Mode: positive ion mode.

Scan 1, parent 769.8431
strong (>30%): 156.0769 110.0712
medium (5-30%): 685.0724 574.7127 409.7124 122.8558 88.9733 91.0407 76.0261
Low-mass fragments fit 156.0769 C6H10N3O2+, 110.0712 C5H8N3+. Commonly read as 110.0712 (histidine immonium), though other structures fit. Eluted at 27 s.

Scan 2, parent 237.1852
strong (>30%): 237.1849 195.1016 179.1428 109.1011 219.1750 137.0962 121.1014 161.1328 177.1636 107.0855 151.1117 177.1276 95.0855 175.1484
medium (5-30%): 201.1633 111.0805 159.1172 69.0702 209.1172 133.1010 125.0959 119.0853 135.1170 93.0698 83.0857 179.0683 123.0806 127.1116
Ion formula C15H25O2+; adduct and structure open. (p = 1.00). Eluted at 259 s.
Annotated peaks: 69.0702: C5H9+ | 83.0857: C6H11+ | 93.0698: C7H9+ | 95.0855: C7H11+ | 107.0855: C8H11+ | 109.1011: C8H13+ | 111.0805: C7H11O+ | 119.0853: C9H11+ | 121.1014: C9H13+ | 123.0806: C8H11O+ | 125.0959: C8H13O+ | 127.1116: C8H15O+ | 133.1010: C10H13+ | 135.1170: C10H15+ | 137.0962: C9H13O+ | 151.1117: C10H15O+ | 159.1172: C12H15+ | 161.1328: C12H17+ | 175.1484: C13H19+ | 177.1276: C12H17O+ | 177.1636: C13H21+ | 179.1428: C12H19O+ | 201.1633: C15H21+ | 219.1750: C15H23O+ | 237.1849: C15H25O2+ precursor

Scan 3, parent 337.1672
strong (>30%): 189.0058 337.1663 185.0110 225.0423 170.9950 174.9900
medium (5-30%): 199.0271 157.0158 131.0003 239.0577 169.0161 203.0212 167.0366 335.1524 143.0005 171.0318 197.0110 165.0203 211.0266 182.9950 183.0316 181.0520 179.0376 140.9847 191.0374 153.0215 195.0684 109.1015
Likely metal adduct ion. (p = 0.88). Eluted at 380 s.

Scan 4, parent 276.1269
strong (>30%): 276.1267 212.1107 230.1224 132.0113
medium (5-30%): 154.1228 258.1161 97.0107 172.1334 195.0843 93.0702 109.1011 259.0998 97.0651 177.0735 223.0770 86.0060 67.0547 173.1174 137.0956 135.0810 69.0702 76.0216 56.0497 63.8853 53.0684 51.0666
[M+H]+ of C12H21NO4S; best candidate, uncertain: 2-(7-carboxyheptyl)-1,3-thiazolidine-4-carboxylic acid, O=C(O)CCCCCCCC1NC(C(=O)O)CS1. (p = 0.66). Eluted at 149 s.
Structure candidates for C12H21NO4S [M+H]+, most likely first: 2-(7-carboxyheptyl)-1,3-thiazolidine-4-carboxylic acid, O=C(O)CCCCCCCC1NC(C(=O)O)CS1 (0.66) | none of these (0.34)
Annotated peaks: 56.0497: C3H6N+ | 67.0547: C5H7+ | 69.0702: C5H9+ | 76.0216: C2H6NS+ | 86.0060: C3H4NS+ | 93.0702: C7H9+ | 97.0107: C5H5S+ | 97.0651: C6H9O+ | 109.1011: C8H13+ | 132.0113: C4H6NO2S+ | 135.0810: C9H11O+ | 137.0956: C9H13O+ | 154.1228: C9H16NO+ | 172.1334: C9H18NO2+ | 173.1174: C9H17O3+ | 177.0735: C11H13S+ | 195.0843: C11H15OS+ | 212.1107: C11H18NOS+ | 258.1161: C12H20NO3S+ | 259.0998: C12H19O4S+ | 276.1267: C12H22NO4S+ precursor

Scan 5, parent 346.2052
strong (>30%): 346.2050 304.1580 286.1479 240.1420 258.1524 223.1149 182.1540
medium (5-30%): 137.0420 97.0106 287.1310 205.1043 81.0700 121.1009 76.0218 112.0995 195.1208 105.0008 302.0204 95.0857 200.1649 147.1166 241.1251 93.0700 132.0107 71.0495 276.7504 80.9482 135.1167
Neutral losses: C3H6 to 304.1580, C3H9N to 287.1310. Formula candidates: C17H32NO4S+, score 0.81. Top candidate: [M+H]+ of C17H31NO4S. Assuming C17H32NO4S+: assigned ions: 304.1580 C14H26NO4S+, 287.1310 C14H23O4S+, 286.1479 C14H24NO3S+, 258.1524 C13H24NO2S+, 241.1251 C13H21O2S+, 240.1420 C13H22NOS+, 200.1649 C11H22NO2+, 195.1208 C12H19S+, 182.1540 C11H20NO+, 147.1166 C11H15+, 137.0420 C8H9S+, 135.1167 C10H15+, 132.0107 C4H6NO2S+, 121.1009 C9H13+, 105.0008 C3H5O2S+, 97.0106 C5H5S+, 95.0857 C7H11+, 93.0700 C7H9+, 81.0700 C6H9+, 76.0218 C2H6NS+, 71.0495 C4H7O+. Eluted at 239 s.

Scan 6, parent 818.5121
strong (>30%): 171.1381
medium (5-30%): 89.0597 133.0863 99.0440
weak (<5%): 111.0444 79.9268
Ion C38H76NO17+, likely [M+NH4]+ of C38H72O17; structure open. (p = 0.76). Eluted at 263 s.
Structure candidates for C38H72O17 [M+NH4]+, most likely first: CCCCCCCC(=O)OCCOCCOCCOCCOCCOCCOCCOCCOCCOCCOCCOCCOC(=O)CCCCC(=O)O (0.50) | CCCCC(CC)C(=O)OCCOCCOCCOCCOCCOCCOCCOCCOCCOCCOCCOCCOC(=O)CCCCC(=O)O (0.04) | none of these (0.46)
Annotated peaks: 89.0597: C4H9O2+ | 99.0440: C5H7O2+ | 111.0444: C6H7O2+ | 133.0863: C6H13O3+ | 171.1381: C10H19O2+

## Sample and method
Species: Homo sapiens
Instrument: Q Exactive
Clinical group: osteoarthritis
Material: plasma
Data set: 05122022 Osteoarthritis plasma
